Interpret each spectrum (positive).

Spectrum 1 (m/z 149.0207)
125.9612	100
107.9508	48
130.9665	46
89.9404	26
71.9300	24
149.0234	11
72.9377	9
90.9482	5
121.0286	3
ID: Composition C6H6NaO3+; not identified further. This ion alone may not settle the call. Some main peaks are unassigned, so the spectrum may be mixed. Eluted at 4.6 min.

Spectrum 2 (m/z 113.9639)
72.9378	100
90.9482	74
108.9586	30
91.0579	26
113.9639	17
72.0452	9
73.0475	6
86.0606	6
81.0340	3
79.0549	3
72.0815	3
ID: Probably not a sample metabolite as such: iron adduct ion, FeC2H4NO+. Eluted at 4.6 min.

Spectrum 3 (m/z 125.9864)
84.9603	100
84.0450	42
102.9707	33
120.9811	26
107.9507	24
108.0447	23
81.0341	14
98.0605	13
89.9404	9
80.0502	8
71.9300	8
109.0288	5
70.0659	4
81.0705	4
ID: Probably not a sample metabolite as such: calcium adduct ion, CaC3H4NO2+. Eluted at 4.6 min.

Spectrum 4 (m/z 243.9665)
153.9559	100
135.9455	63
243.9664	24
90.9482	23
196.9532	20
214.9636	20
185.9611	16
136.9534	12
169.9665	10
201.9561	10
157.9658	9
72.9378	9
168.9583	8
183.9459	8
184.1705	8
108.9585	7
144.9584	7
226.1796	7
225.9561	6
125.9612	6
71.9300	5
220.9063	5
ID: Likely inorganic or metal-containing ion. Eluted at 4.7 min.

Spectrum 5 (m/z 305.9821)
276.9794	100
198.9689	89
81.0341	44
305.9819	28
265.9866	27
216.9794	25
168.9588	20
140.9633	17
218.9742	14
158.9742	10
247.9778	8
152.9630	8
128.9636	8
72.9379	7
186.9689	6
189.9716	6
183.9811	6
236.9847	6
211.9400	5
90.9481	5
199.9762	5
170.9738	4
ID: Likely inorganic or metal-containing ion. Eluted at 4.7 min.

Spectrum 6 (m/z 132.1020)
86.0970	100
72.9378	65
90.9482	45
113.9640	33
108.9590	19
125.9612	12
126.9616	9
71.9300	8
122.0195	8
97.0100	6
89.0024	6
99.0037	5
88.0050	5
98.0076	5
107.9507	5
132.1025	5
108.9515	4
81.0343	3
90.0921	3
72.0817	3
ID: Precursor loses CH2O2 to 86.0970. Ion C6H14NO2+, likely [M+H]+ of C6H13NO2; structure open. Some main peaks are unassigned, so the spectrum may be mixed. Eluted at 4.7 min.

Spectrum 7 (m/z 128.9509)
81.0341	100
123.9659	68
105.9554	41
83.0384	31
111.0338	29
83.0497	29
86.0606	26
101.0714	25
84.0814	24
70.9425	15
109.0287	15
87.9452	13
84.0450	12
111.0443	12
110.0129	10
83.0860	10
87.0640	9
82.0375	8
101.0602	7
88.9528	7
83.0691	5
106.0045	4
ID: No confident match or formula. Eluted at 4.7 min.

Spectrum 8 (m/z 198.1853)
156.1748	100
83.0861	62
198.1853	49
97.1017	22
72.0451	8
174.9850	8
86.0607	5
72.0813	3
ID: Precursor loses C2H2O to 156.1748. Ion C12H24NO+, likely [M+H]+ of C12H23NO; structure open. Eluted at 4.7 min.

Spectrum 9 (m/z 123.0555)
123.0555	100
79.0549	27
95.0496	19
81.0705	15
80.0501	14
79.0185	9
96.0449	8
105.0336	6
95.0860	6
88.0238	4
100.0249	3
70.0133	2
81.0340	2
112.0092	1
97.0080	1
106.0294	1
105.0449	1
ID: Precursor loses HCN to 96.0449, HNCO to 80.0501. Composition C6H7N2O+; not identified further. Eluted at 4.7 min.

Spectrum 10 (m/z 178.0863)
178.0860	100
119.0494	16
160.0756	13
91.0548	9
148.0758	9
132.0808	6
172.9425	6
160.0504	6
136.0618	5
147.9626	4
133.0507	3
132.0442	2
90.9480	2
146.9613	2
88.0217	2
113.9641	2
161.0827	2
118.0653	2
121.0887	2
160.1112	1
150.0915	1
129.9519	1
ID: Precursor loses H2O to 160.0756, CH2O to 148.0758, CH2O2 to 132.0808, C2H6O to 132.0442. Ion C10H12NO2+, likely [M+H]+ of C10H11NO2; structure open. Eluted at 4.8 min.
Candidates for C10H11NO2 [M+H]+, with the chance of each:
- CN1CC23CC1C=CC2=CC(=O)O3: 0.09
- 5-[2H-Pyrrol-4-(3H)-ylidenemethyl]-2-furanmethanol, OCc1ccc(C=C2C=NCC2)o1: 0.07
- Cc1nc2cc(C)c(CO)cc2o1 (in silico): 0.04
- not listed: 0.80

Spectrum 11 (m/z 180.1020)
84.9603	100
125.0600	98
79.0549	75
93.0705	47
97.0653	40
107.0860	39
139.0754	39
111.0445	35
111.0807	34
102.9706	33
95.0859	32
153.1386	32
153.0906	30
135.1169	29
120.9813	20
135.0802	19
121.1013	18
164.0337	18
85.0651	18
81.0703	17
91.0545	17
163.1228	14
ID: Precursor loses HCN to 153.0906, CH3NO to 135.0802. Ion formula probably C10H14NO2+. Eluted at 4.8 min.

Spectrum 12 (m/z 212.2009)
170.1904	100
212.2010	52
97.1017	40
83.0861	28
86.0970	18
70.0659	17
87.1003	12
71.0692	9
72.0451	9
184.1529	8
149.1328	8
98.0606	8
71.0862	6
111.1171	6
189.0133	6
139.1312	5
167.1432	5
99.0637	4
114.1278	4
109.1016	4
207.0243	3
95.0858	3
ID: Precursor loses C2H2O to 170.1904. Ion C13H26NO+, likely [M+H]+ of C13H25NO; structure open. Eluted at 4.8 min.

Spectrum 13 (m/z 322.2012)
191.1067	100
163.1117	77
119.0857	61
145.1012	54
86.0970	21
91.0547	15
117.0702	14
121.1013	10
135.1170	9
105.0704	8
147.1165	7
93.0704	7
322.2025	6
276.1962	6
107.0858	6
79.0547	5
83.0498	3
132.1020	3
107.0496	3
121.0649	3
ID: [M+H]+ of C18H27NO4; a weak lead is CFA-L-isoleucine, CCC1C=C(C(=O)NC(C(=O)O)C(C)CC)C2CCC(=O)C2C1 or something close to it. Class: Carboxylic acids and derivatives. Eluted at 4.8 min.
Candidates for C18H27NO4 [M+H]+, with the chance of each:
- CFA-L-isoleucine, CCC1C=C(C(=O)NC(C(=O)O)C(C)CC)C2CCC(=O)C2C1: 0.54
- not listed: 0.46

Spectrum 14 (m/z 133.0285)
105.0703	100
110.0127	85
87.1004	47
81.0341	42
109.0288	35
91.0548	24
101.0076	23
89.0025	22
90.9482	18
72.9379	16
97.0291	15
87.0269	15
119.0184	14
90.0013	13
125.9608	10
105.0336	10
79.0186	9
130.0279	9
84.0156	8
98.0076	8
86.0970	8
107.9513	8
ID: By mass alone: 97.0291 C5H5O2+, 81.0341 C5H5O+. Eluted at 4.8 min.

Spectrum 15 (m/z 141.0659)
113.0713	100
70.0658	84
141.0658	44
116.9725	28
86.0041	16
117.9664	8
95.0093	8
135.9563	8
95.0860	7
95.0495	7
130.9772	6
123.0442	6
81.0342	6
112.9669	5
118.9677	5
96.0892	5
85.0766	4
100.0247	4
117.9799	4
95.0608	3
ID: Precursor loses CO to 113.0713. Ion C6H9N2O2+, likely [M+H]+ of C6H8N2O2; structure open. Eluted at 4.9 min.

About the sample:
Instrument: Q Exactive
Medium: OBA agar
Extract: ethyl acetate
Run type: medium control
Dataset: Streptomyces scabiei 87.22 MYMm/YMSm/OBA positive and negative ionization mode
